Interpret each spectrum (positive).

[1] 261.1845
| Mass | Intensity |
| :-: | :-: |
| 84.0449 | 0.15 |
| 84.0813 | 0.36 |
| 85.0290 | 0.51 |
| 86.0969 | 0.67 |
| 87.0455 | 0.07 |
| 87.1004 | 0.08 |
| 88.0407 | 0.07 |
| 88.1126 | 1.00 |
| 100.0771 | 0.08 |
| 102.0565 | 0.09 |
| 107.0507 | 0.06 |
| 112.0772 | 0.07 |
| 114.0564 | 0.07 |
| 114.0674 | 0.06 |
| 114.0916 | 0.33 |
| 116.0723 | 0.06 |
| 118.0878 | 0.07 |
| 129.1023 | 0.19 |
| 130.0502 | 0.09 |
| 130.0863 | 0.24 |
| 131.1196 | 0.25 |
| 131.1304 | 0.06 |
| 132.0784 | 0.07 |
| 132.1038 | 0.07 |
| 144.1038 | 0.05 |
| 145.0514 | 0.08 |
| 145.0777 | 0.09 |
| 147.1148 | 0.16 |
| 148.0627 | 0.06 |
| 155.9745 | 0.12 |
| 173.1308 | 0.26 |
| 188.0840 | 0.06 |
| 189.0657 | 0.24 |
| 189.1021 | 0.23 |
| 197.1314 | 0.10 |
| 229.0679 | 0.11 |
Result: Small ions: 88.1126 C5H14N+, 86.0969 C5H12N+, 85.0290 C4H5O2+, 84.0813 C5H10N+. Often a marker: 86.0969 (leucine or isoleucine immonium), 84.0813 (lysine or pipecolate immonium); isomers are possible. No confident formula. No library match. Eluted at 29 s.

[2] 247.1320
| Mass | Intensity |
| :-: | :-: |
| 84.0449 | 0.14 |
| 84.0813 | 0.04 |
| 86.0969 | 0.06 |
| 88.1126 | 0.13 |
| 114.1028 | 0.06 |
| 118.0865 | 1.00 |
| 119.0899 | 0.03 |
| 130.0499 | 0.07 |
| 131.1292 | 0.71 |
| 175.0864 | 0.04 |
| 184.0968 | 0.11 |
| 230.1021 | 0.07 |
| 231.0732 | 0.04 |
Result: Small ions: 131.1292 C5H15N4+, 88.1126 C5H14N+, 86.0969 C5H12N+, 84.0449 C4H6NO+. No confident formula. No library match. Eluted at 30 s.

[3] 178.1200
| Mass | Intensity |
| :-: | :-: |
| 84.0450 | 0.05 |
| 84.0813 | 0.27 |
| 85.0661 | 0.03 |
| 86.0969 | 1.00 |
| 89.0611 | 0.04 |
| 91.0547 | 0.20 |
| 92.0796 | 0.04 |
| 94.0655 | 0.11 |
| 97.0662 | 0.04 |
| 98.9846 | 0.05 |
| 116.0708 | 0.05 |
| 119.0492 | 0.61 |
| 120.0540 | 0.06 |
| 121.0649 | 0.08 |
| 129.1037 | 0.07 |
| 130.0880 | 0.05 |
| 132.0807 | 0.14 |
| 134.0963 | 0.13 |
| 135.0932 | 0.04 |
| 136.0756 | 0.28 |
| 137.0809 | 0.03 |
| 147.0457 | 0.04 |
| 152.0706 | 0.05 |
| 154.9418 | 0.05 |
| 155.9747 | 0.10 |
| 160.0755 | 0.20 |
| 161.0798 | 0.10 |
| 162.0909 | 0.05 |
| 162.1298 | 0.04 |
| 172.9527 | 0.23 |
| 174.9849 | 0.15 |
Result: Small ions: 134.0963 C9H12N+, 132.0807 C9H10N+, 86.0969 C5H12N+, 84.0813 C5H10N+. Often a marker: 86.0969 (leucine or isoleucine immonium), 84.0813 (lysine or pipecolate immonium); isomers are possible. No confident formula. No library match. Eluted at 31 s.

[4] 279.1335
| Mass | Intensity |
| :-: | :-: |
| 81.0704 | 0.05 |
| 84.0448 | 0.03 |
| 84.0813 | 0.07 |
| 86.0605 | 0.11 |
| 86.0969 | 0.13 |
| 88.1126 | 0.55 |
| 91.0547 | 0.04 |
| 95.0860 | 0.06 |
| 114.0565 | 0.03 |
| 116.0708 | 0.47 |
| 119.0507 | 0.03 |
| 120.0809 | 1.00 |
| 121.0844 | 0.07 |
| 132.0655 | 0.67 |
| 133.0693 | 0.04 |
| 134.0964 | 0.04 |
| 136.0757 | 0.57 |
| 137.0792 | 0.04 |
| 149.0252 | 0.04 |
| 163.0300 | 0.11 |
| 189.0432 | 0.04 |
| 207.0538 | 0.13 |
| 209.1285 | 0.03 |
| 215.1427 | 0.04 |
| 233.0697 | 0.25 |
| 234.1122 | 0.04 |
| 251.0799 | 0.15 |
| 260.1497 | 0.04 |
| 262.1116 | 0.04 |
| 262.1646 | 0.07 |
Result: Ion formula probably C14H19N2O4+. Likely class: Carboxylic acids and derivatives. Eluted at 31 s.
Peaks: 81.0704 C6H9+; 84.0813 C5H10N+; 86.0605 C4H8NO+; 86.0969 C5H12N+; 88.1126 C5H14N+; 91.0547 C7H7+; 95.0860 C7H11+; 116.0708 C5H10NO2+; 120.0809 C8H10N+; 132.0655 C5H10NO3+; 134.0964 C9H12N+; 136.0757 C8H10NO+; 207.0538 C10H9NO4+•; 233.0697 C12H11NO4+•; 234.1122 C13H16NO3+
Ranked candidates for C14H18N2O4 [M+H]+: NC(Cc1ccccc1)C(=O)N1CC(O)CC1C(=O)O, p=39%; tyrosyl-proline, NC(Cc1ccc(O)cc1)C(=O)N1CCCC1C(=O)O, p=11%; something else, p=50%

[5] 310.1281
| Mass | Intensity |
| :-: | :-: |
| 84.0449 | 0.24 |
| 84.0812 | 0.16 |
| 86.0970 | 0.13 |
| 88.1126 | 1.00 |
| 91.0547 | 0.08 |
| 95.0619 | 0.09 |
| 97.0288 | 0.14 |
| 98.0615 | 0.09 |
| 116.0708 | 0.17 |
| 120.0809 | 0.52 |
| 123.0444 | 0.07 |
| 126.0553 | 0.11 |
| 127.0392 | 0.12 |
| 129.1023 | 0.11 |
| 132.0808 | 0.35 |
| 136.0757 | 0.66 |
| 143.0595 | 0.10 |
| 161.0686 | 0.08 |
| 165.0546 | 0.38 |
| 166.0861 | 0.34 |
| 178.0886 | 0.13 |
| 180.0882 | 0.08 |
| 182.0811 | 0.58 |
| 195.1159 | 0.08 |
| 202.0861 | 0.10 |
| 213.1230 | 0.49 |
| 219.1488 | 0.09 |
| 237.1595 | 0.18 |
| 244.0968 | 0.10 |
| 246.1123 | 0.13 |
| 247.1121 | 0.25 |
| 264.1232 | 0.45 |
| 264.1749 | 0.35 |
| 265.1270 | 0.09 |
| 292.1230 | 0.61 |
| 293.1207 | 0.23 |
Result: Likely formula C15H19NO6 ([M+H]+, ion C15H20NO6+). Eluted at 32 s.
Peaks: 84.0449 C4H6NO+; 84.0812 C5H10N+; 86.0970 C5H12N+; 88.1126 C5H14N+; 91.0547 C7H7+; 97.0288 C5H5O2+; 116.0708 C5H10NO2+; 120.0809 C8H10N+; 123.0444 C7H7O2+; 126.0553 C6H8NO2+; 127.0392 C6H7O3+; 132.0808 C9H10N+; 136.0757 C8H10NO+; 165.0546 C9H9O3+; 166.0861 C9H12NO2+; 182.0811 C9H12NO3+; 202.0861 C12H12NO2+; 244.0968 C14H14NO3+; 246.1123 C14H16NO3+; 264.1232 C14H18NO4+

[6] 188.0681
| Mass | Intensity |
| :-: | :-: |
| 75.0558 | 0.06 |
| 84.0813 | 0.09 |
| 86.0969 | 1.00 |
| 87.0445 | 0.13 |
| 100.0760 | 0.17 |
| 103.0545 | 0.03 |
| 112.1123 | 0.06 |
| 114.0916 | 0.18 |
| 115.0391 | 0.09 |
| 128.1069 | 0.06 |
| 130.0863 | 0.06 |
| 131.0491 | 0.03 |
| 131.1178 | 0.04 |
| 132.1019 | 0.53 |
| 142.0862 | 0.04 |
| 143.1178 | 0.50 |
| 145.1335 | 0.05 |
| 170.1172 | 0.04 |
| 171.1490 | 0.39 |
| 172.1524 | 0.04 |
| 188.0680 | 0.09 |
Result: Ion formula probably C9H11NNaO2+. Another ion of the same compound would help confirm this. Some main peaks are unassigned, so the spectrum may be mixed. Eluted at 33 s.

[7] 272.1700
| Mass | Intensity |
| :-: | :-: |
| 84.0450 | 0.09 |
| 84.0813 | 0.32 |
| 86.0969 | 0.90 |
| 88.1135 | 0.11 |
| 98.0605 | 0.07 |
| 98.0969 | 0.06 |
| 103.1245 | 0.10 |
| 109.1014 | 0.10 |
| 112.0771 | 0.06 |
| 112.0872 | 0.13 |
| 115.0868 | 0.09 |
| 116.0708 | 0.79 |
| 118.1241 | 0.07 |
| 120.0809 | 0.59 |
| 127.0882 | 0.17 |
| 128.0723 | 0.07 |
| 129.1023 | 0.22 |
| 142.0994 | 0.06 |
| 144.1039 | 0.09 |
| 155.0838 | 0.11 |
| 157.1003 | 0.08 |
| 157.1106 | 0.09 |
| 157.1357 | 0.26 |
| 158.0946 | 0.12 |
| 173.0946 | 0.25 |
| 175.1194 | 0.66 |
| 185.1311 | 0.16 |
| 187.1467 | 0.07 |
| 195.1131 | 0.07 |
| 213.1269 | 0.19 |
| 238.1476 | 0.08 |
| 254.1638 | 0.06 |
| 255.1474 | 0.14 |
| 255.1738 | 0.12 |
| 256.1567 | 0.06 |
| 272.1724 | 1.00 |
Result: Small ions: 116.0708 C5H10NO2+, 115.0868 C5H11N2O+, 109.1014 C8H13+, 98.0969 C6H12N+, 98.0605 C5H8NO+, 86.0969 C5H12N+, 84.0813 C5H10N+, 84.0450 C4H6NO+. Often a marker: 86.0969 (leucine or isoleucine immonium), 84.0813 (lysine or pipecolate immonium); isomers are possible. Tentative formulas, best first: C11H22N5O3+ (score 0.24, explains 64%). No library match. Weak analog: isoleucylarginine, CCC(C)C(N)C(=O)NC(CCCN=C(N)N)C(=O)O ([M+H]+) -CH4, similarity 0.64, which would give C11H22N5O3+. Eluted at 33 s.

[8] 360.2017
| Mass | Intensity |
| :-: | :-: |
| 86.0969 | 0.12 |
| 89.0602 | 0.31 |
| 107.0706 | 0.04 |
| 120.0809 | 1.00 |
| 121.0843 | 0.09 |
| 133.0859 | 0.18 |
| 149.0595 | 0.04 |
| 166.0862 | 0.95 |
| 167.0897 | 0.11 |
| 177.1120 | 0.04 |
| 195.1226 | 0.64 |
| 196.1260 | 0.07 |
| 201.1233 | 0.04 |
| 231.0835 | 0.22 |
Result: Small ions: 120.0809 C8H10N+, 89.0602 C4H9O2+, 86.0969 C5H12N+. Often a marker: 120.0809 (phenylalanine immonium), 89.0602 (polyethylene glycol unit); isomers are possible. No confident formula. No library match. Eluted at 33 s.

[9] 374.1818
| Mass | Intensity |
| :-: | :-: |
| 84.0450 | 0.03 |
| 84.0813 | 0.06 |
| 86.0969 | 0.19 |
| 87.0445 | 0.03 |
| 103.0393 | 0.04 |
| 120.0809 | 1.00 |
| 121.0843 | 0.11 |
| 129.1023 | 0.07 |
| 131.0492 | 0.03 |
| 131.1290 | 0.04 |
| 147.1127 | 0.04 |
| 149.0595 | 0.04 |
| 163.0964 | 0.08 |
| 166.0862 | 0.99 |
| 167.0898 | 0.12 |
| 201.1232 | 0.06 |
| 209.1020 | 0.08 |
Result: Small ions: 120.0809 C8H10N+, 86.0969 C5H12N+, 84.0813 C5H10N+. Often a marker: 120.0809 (phenylalanine immonium), 86.0969 (leucine or isoleucine immonium); isomers are possible. No confident formula. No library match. Eluted at 33 s.

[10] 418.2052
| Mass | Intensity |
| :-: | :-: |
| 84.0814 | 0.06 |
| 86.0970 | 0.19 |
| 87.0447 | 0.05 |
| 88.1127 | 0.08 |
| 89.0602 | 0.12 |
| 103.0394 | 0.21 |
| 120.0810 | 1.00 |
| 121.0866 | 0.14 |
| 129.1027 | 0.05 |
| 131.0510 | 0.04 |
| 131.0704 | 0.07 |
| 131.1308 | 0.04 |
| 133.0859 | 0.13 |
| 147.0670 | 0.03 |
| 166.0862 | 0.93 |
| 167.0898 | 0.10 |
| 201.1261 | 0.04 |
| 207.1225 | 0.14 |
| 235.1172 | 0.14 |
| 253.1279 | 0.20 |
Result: Small ions: 120.0810 C8H10N+, 103.0394 C4H7O3+, 89.0602 C4H9O2+, 88.1127 C5H14N+, 87.0447 C4H7O2+, 86.0970 C5H12N+, 84.0814 C5H10N+. Often a marker: 120.0810 (phenylalanine immonium), 86.0970 (leucine or isoleucine immonium); isomers are possible. No confident formula. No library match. Eluted at 34 s.

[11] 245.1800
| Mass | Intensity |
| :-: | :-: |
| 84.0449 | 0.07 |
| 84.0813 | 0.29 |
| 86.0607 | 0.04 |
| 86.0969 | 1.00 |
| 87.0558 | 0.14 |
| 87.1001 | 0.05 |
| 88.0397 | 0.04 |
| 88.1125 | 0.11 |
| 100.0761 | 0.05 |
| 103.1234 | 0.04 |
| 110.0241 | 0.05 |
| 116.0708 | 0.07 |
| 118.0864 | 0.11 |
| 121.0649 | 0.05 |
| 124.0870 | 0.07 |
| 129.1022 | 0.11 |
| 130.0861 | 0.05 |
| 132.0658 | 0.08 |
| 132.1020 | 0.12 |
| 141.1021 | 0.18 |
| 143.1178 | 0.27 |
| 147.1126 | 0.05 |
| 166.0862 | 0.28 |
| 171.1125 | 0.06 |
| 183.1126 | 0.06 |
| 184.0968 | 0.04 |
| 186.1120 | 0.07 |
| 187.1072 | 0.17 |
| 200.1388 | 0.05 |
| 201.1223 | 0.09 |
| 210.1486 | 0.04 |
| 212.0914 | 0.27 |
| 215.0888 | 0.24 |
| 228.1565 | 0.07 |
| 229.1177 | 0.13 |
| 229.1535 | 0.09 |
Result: Small ions: 88.1125 C5H14N+, 86.0969 C5H12N+, 84.0813 C5H10N+. Often a marker: 86.0969 (leucine or isoleucine immonium), 84.0813 (lysine or pipecolate immonium); isomers are possible. No confident formula. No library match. Eluted at 34 s.

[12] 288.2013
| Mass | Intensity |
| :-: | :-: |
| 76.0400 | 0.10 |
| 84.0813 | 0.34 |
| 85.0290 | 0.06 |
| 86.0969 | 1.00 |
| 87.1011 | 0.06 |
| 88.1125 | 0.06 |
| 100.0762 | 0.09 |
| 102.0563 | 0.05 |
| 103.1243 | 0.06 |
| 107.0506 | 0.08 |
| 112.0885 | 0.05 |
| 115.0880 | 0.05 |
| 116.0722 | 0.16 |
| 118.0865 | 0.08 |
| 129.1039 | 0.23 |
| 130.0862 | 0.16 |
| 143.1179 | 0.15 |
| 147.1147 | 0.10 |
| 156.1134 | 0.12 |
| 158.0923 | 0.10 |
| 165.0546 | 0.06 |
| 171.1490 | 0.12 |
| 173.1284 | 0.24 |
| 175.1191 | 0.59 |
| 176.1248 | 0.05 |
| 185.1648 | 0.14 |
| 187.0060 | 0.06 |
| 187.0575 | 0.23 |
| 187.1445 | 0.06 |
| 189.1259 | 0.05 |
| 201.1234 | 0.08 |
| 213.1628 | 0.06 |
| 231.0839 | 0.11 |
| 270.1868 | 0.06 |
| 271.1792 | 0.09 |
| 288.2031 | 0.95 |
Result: Small ions: 158.0923 C6H12N3O2+, 118.0865 C5H12NO2+, 100.0762 C5H10NO+, 88.1125 C5H14N+, 86.0969 C5H12N+, 85.0290 C4H5O2+, 84.0813 C5H10N+, 76.0400 C2H6NO2+. Often a marker: 86.0969 (leucine or isoleucine immonium), 84.0813 (lysine or pipecolate immonium); isomers are possible. Tentative formulas, best first: C12H26N5O3+ (score 0.37, explains 70%). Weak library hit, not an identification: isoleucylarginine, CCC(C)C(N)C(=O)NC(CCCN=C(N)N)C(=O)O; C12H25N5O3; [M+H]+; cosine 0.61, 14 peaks. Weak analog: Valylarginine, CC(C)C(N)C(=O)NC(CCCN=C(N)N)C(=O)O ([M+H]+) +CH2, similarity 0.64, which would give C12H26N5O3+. Eluted at 34 s.

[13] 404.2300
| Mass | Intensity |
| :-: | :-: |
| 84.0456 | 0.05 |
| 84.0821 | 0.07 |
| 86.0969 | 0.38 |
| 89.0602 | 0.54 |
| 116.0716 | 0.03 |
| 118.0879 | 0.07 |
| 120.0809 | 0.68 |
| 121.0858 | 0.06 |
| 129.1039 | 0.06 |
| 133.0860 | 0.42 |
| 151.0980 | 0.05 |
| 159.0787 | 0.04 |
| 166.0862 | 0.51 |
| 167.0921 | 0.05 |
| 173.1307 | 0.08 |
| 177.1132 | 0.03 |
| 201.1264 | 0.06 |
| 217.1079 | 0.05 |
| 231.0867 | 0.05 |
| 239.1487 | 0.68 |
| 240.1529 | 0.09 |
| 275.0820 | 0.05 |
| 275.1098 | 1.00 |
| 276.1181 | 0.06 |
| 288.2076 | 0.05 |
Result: Small ions: 120.0809 C8H10N+, 89.0602 C4H9O2+, 86.0969 C5H12N+. Often a marker: 120.0809 (phenylalanine immonium), 89.0602 (polyethylene glycol unit), 86.0969 (leucine or isoleucine immonium); isomers are possible. No confident formula. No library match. Eluted at 35 s.

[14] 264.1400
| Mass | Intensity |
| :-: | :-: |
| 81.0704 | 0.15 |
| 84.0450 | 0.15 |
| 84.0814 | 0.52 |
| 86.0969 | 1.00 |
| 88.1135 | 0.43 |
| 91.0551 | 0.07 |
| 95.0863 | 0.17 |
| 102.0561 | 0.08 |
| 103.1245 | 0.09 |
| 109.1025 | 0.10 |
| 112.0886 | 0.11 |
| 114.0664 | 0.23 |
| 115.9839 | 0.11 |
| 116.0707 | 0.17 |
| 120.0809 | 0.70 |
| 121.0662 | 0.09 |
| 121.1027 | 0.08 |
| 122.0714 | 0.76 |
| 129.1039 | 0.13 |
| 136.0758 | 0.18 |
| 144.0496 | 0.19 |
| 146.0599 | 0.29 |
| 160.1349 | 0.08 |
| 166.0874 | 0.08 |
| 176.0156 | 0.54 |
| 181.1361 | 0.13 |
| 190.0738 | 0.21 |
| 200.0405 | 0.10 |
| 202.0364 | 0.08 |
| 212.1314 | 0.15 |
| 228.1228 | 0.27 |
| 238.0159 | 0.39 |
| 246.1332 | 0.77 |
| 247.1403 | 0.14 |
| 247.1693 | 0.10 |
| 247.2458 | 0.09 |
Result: Small ions: 120.0809 C8H10N+, 95.0863 C7H11+, 91.0551 C7H7+, 86.0969 C5H12N+, 84.0814 C5H10N+, 84.0450 C4H6NO+, 81.0704 C6H9+. Often a marker: 120.0809 (phenylalanine immonium), 86.0969 (leucine or isoleucine immonium), 84.0814 (lysine or pipecolate immonium); isomers are possible. No confident formula. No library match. Eluted at 35 s.

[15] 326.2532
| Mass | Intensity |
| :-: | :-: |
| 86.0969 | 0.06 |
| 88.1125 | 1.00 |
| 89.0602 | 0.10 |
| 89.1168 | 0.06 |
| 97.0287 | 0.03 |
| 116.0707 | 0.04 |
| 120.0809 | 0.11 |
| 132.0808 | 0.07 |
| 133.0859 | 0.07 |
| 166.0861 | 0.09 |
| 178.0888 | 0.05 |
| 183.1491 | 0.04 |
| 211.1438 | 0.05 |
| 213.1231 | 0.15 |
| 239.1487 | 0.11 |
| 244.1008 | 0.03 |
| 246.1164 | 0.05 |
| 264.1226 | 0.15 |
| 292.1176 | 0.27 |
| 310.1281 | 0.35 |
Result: Ion formula probably C15H36NO6+. This spectrum alone may not be enough to confirm it. Eluted at 36 s.
Peaks: 89.0602 C4H9O2+; 133.0859 C6H13O3+; 239.1487 C10H23O6+

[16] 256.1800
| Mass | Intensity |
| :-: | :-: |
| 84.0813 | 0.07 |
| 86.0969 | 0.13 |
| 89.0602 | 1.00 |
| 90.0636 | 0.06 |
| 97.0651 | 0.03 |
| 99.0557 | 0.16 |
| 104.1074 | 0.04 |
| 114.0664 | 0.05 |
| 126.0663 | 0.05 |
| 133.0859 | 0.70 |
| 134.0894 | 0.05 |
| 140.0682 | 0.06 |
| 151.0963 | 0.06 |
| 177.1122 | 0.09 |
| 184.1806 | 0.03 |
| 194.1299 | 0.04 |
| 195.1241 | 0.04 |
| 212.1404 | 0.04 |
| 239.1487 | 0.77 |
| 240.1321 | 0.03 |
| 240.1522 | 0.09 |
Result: Small ions: 86.0969 C5H12N+, 84.0813 C5H10N+. No confident formula. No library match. Eluted at 36 s.

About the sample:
Species: Homo sapiens
Acquired on: Q Exactive
Preparation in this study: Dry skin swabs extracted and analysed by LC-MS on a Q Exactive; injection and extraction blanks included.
Sample metadata: clinical group: post rupture; time: 16 days since placement; material: skin swab, left hip (dry swab)
Title: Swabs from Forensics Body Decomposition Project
